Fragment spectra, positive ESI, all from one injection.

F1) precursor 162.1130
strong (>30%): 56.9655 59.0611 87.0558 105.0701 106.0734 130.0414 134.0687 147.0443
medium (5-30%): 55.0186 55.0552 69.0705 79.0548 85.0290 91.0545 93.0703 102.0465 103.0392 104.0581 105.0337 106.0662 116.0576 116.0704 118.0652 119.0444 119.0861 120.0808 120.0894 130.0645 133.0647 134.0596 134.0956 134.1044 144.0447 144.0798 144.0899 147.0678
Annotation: The ion is C7H16NO3+. Much of the strong signal is not assigned to this ion. Eluted at 207 s.

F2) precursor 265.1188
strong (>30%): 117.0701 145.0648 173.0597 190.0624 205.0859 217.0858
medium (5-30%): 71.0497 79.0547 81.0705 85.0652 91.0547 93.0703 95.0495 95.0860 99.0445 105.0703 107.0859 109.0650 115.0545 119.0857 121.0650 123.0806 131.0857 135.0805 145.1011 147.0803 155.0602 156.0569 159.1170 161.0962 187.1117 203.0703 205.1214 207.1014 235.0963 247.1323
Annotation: Best ion formula, uncertain: C13H17N2O4+. Estimated probability 0.60. Eluted at 207 s.
Assigned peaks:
71.0497 C4H7O+
79.0547 C6H7+
81.0705 C6H9+
85.0652 C5H9O+
91.0547 C7H7+
93.0703 C7H9+
95.0495 C6H7O+
95.0860 C7H11+
99.0445 C5H7O2+
105.0703 C8H9+
107.0859 C8H11+
109.0650 C7H9O+
115.0545 C9H7+
117.0701 C9H9+
119.0857 C9H11+
121.0650 C8H9O+
123.0806 C8H11O+
131.0857 C10H11+
145.0648 C10H9O+
145.1011 C11H13+
147.0803 C10H11O+
155.0602 C10H7N2+
156.0569 C11H8O+•
159.1170 C12H15+
161.0962 C11H13O+
173.0597 C11H9O2+ (loss of C2H8N2O2)
190.0624 C11H10O3+•
203.0703 C12H11O3+ (loss of CH6N2O)
205.0859 C12H13O3+ (loss of CH4N2O)
207.1014 C12H15O3+ (loss of CH2N2O)

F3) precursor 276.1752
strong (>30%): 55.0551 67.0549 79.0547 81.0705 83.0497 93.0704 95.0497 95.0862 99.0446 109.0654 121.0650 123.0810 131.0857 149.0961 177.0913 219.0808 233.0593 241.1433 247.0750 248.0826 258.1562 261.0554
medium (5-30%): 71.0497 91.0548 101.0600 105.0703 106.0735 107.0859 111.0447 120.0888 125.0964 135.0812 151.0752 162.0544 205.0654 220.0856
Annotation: Best ion formula, uncertain: C20H22N+. The call may need more than this one scan. Eluted at 207 s.

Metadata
Source given for the study: chemicals
MS platform: Q Exactive Plus
Run details: time: 10080 min; setting: Metal surface; dose: 1 uM; material: carnitine
Project: Swabbing Project Massive Documents data
Keywords: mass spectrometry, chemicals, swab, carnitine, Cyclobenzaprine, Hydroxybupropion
